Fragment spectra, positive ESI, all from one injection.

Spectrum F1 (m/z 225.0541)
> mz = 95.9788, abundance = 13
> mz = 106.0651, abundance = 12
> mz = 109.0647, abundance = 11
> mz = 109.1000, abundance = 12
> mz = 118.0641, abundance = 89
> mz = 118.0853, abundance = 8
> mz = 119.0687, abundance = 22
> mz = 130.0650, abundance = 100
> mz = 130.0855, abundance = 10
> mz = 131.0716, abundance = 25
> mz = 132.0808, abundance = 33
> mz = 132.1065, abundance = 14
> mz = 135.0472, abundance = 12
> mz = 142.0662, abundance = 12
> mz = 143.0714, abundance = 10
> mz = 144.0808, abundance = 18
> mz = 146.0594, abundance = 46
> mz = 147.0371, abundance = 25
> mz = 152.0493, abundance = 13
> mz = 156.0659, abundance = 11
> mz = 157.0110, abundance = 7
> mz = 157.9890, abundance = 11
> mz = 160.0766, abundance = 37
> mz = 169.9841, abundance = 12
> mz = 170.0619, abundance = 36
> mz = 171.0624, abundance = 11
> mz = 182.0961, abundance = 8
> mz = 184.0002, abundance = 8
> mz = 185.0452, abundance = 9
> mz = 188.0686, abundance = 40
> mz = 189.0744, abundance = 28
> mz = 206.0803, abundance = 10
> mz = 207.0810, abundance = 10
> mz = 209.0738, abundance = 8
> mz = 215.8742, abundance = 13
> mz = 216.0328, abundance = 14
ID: Best ion formula, uncertain: C9H10ClN4O+. tR 193 s.

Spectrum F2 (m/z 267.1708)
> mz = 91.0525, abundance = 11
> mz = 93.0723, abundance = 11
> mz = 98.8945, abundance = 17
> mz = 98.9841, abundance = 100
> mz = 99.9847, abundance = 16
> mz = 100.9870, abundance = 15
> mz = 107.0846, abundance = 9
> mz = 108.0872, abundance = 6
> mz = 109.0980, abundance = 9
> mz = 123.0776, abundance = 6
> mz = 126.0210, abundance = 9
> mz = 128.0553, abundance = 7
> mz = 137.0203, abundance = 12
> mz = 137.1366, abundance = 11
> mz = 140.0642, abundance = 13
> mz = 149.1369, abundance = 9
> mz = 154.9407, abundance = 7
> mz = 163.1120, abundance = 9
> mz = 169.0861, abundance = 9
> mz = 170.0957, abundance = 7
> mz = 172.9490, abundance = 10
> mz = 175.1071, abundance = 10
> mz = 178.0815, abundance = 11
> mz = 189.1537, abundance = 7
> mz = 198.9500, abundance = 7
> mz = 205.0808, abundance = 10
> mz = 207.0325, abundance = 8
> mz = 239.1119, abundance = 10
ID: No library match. Formula: undetermined. By mass alone: 163.1120 C11H15O+. tR 368 s.

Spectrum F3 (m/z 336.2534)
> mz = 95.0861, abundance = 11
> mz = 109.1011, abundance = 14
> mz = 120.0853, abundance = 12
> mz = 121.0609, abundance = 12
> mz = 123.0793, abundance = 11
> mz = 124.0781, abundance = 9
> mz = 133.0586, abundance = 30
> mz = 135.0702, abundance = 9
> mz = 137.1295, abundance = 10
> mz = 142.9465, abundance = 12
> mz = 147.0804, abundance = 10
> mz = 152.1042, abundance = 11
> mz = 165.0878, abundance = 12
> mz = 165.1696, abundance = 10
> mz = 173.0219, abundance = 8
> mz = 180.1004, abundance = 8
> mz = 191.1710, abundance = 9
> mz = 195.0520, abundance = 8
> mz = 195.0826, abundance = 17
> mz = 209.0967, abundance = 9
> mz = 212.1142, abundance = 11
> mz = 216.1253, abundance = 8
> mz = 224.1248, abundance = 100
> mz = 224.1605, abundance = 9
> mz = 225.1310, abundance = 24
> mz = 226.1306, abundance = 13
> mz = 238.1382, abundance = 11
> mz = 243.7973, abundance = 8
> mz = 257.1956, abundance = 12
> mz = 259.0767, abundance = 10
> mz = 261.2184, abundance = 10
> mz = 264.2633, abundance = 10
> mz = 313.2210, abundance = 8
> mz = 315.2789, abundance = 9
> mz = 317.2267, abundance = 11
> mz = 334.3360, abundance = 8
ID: Composition C20H34NO3+; not identified further. Much of the strong signal is not assigned to this ion. tR 432 s.

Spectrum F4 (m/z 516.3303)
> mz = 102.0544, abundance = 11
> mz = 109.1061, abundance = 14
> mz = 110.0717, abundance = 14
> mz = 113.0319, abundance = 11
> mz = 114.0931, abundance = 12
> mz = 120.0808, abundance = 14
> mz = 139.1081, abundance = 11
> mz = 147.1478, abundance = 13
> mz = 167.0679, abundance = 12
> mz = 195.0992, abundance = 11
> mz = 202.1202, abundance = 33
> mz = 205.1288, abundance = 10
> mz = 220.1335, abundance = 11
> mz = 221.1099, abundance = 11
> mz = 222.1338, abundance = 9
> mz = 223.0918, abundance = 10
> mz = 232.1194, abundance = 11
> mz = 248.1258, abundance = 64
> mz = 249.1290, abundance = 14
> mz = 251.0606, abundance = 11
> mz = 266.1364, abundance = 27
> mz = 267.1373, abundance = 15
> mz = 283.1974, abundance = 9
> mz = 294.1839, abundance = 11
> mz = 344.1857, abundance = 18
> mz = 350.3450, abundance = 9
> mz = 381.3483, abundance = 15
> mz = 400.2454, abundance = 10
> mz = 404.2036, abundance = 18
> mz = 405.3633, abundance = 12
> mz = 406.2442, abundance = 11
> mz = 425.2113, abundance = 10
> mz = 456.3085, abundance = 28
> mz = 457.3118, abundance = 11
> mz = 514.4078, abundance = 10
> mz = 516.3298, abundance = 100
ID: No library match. Formula: undetermined. Losses from the precursor: C2H4O2 to 456.3085. By mass alone: 120.0808 C8H10N+, 102.0544 C4H8NO2+. Often a marker: 120.0808 (phenylalanine immonium); isomers are possible. tR 488 s.

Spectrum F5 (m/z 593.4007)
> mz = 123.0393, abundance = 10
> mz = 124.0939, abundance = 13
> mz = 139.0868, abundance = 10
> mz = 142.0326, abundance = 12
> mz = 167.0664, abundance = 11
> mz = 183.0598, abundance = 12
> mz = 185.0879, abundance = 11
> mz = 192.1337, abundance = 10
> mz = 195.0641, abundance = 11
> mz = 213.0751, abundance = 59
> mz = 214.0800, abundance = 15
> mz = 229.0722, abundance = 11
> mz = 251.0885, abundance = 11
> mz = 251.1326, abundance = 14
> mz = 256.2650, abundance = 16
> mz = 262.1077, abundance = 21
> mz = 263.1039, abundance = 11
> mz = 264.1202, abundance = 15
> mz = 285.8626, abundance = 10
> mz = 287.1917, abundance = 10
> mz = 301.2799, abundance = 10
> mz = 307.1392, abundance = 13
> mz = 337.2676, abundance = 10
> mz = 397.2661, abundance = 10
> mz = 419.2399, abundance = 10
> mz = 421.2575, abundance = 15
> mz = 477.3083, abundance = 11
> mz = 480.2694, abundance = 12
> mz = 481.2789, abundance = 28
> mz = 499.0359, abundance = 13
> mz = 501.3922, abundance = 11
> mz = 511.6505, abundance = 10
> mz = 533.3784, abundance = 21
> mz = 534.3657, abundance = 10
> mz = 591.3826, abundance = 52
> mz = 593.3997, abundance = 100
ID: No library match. Formula: undetermined. Losses from the precursor: C2H4O2 to 533.3784. By mass alone: 139.0868 C7H11N2O+. tR 559 s.

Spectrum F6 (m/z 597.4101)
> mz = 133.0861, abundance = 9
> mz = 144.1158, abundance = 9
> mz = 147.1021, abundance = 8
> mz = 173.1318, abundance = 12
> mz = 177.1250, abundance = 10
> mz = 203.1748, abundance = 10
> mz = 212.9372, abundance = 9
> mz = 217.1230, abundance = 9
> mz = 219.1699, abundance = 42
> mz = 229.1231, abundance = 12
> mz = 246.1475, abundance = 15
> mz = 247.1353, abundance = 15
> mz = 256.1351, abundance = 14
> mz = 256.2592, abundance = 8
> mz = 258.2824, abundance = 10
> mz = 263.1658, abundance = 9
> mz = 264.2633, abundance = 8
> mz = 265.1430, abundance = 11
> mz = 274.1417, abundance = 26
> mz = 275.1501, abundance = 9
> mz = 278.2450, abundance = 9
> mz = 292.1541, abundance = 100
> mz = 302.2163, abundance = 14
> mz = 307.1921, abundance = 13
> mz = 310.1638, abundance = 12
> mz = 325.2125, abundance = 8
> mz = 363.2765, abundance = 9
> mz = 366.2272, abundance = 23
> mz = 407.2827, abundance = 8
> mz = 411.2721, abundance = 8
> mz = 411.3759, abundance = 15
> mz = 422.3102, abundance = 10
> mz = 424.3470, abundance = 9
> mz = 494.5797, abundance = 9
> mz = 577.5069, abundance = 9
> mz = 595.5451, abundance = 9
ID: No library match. Formula: undetermined. By mass alone: 173.1318 C13H17+, 147.1021 C7H15O3+, 133.0861 C6H13O3+. tR 490 s.

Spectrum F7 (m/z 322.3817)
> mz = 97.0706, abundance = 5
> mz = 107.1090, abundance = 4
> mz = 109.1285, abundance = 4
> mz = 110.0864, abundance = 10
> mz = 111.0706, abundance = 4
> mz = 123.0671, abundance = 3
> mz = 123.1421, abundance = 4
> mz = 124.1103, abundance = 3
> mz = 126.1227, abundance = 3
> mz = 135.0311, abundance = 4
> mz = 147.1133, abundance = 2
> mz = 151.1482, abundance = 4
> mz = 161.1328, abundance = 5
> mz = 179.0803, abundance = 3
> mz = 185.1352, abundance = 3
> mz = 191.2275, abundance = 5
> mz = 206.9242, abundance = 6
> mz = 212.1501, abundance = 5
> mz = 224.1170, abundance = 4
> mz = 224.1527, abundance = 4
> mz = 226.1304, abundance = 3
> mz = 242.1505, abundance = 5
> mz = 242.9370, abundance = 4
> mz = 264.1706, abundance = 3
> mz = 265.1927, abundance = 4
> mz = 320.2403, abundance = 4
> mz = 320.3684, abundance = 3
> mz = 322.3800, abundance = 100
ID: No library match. Formula: undetermined. tR 600 s.

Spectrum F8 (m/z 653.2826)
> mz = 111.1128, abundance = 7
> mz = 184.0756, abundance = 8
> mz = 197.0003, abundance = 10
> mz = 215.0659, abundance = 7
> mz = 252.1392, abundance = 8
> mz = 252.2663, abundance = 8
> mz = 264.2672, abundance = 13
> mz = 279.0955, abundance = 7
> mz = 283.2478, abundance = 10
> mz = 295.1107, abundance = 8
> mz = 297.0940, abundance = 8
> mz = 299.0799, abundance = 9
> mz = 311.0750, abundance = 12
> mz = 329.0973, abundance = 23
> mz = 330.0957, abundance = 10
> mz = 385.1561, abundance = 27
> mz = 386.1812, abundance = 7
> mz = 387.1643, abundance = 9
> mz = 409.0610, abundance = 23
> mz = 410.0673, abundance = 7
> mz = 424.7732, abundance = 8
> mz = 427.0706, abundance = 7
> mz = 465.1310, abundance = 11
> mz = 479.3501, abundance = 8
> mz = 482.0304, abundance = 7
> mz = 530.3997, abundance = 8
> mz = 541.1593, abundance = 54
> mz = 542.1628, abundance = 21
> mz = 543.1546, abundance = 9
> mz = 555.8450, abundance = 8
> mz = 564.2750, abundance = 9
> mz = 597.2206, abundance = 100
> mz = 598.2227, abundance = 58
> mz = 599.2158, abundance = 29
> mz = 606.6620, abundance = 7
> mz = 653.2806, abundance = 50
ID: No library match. Formula: undetermined. Losses from the precursor: C4H8 to 597.2206. tR 515 s.

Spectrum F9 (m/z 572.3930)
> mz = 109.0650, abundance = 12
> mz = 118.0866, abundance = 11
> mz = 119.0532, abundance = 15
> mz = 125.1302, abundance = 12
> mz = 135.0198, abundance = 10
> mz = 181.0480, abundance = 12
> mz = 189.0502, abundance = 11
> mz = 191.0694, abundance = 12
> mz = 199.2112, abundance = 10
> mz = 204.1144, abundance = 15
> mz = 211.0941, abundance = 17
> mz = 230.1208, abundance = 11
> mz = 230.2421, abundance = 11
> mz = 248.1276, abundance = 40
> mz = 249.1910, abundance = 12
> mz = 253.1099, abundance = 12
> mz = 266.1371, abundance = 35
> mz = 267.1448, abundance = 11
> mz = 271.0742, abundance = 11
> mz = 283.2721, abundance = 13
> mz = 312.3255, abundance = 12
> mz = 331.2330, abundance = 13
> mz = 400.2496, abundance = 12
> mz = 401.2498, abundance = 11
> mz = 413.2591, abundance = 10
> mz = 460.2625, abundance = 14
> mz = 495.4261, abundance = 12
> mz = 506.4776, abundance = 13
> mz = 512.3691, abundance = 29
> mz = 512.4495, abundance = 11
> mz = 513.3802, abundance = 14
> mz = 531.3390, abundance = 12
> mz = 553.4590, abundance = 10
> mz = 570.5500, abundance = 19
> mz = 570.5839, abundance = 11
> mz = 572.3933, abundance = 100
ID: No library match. Formula: undetermined. Losses from the precursor: C2H4O2 to 512.3691. By mass alone: 118.0866 C5H12NO2+, 109.0650 C7H9O+. tR 528 s.

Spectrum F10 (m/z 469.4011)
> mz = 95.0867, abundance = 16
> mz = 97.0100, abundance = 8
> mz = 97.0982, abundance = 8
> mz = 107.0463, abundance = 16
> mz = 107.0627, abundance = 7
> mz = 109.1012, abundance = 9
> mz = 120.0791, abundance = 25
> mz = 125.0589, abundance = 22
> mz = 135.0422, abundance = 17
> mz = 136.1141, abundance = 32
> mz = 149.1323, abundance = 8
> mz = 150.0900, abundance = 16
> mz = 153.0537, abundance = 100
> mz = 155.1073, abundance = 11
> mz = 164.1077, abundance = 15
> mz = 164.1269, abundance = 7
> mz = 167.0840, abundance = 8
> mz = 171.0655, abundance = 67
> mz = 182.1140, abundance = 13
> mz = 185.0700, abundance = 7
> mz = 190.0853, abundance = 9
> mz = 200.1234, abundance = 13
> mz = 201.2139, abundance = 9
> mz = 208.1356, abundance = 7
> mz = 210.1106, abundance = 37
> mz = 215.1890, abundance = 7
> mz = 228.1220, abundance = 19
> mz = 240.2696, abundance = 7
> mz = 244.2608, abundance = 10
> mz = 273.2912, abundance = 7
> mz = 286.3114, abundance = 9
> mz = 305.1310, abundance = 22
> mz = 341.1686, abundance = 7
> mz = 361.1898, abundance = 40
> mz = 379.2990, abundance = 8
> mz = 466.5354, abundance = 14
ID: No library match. Formula: undetermined. By mass alone: 164.1269 C7H18NO3+, 164.1077 C10H14NO+, 155.1073 C9H15O2+, 149.1323 C11H17+, 109.1012 C8H13+. tR 524 s.

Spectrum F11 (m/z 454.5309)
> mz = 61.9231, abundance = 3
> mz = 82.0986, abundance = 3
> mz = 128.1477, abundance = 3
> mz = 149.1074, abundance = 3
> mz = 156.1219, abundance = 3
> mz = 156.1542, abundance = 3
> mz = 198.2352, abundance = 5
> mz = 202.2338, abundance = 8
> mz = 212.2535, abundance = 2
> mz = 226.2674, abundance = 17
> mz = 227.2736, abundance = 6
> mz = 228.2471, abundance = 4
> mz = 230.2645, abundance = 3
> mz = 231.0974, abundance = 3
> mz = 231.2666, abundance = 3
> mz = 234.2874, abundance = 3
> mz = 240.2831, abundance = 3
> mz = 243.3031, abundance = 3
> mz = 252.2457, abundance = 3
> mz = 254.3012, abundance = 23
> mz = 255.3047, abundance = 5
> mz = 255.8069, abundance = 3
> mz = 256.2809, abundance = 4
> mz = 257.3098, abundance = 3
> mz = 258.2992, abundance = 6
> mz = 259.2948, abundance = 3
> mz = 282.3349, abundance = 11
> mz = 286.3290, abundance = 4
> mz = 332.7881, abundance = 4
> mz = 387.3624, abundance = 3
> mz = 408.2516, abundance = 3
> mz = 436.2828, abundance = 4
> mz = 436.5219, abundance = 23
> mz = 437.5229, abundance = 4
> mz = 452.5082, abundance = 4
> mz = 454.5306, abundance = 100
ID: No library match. Formula: undetermined. Losses from the precursor: H2O to 436.5219. tR 762 s.

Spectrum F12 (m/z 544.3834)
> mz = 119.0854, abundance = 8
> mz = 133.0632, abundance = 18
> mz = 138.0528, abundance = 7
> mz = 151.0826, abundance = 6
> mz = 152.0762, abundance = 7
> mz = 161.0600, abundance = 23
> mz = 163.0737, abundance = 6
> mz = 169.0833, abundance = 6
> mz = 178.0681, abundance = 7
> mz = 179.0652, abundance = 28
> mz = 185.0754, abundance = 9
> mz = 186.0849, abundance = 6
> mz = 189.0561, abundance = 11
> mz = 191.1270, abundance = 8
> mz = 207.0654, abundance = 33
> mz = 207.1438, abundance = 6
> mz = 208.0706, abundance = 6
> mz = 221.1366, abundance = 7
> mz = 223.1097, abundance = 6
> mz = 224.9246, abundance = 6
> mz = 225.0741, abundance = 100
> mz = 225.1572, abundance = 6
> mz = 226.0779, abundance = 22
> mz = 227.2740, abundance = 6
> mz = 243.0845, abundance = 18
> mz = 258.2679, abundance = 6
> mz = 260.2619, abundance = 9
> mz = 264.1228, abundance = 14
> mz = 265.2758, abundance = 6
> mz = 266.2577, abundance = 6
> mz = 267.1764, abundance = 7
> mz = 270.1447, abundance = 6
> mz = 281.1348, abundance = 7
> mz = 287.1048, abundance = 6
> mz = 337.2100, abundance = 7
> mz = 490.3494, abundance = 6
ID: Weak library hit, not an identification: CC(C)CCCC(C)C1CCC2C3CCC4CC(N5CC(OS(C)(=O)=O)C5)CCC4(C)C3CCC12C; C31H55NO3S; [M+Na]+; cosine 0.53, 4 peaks. Formula: undetermined. By mass alone: 119.0854 C9H11+. tR 491 s.

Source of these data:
Species named by the depositors: Pseudomonas aeruginosa group
Acquired on: maXis
This injection: setting: pH 7; material: sputum culture in artificial CF medium
Title: WinCF pH Experiments
